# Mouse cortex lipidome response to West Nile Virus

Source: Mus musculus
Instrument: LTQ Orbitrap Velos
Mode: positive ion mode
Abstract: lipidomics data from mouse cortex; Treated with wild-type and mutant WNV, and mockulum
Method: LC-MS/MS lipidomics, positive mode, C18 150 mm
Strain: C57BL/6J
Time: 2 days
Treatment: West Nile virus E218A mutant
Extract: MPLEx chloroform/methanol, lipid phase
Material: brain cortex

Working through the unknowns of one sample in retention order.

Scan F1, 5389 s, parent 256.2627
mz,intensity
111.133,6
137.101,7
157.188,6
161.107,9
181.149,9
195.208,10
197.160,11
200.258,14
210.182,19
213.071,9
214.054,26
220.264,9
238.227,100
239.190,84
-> Ion formula probably C16H34NO+. Much of the strong signal is not assigned to this ion.

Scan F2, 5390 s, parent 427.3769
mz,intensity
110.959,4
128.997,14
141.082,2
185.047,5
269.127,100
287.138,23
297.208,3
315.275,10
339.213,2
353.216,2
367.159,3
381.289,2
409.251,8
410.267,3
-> The ion is C26H51O4+. This scan alone may not settle the call. Much of the strong signal is not assigned to this ion.

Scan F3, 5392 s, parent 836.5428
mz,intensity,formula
341.266,5,
373.191,4,C22H30O3P+
508.397,4,
552.329,19,C26H51NO9P+
651.610,100,C45H79O2+
692.733,4,
738.743,8,
748.575,6,
749.424,16,
754.687,4,
777.580,9,
818.640,5,
819.380,5,
827.243,4,
-> Tentatively the lipid PS 40:6 (C46H78NO10P, [M+H]+). This scan alone may not settle the call.

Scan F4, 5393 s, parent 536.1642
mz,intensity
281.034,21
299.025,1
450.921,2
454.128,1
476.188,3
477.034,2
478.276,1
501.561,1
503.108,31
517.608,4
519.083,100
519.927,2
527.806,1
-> Likely siloxane background ion. This scan alone may not settle the call.

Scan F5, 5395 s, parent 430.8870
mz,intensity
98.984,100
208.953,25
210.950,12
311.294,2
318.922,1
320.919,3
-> Likely inorganic or metal-containing ion.

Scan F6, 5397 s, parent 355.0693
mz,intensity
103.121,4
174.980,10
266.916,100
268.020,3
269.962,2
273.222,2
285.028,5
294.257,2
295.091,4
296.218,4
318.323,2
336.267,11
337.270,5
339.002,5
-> Likely siloxane background ion. This scan alone may not settle the call.

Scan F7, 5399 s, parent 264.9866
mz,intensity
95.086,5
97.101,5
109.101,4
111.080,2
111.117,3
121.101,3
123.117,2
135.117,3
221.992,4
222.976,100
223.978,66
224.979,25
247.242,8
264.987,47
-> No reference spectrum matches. No formula scored well. Neutral losses: C2H2O to 222.976.
